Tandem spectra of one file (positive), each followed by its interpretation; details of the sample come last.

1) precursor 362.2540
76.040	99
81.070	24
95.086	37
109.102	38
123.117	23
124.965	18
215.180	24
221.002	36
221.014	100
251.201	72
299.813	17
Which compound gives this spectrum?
Ion formula probably C18H36NO6+. This ion alone may not settle the call. Estimated probability 0.89.
Annotated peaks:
- 76.040: C2H6NO2+
- 81.070: C6H9+
- 95.086: C7H11+
- 109.102: C8H13+
- 123.117: C9H15+
- 215.180: C16H23+
- 251.201: C16H27O2+

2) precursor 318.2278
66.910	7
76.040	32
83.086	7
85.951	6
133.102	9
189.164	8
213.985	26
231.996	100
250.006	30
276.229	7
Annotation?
Small ions: 83.086 C6H11+, 76.040 C2H6NO2+.

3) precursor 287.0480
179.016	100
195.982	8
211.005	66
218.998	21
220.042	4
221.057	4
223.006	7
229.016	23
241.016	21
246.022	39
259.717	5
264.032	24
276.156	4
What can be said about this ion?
Likely iron adduct ion: FeC13H15N2O2+. Estimated probability 0.63.
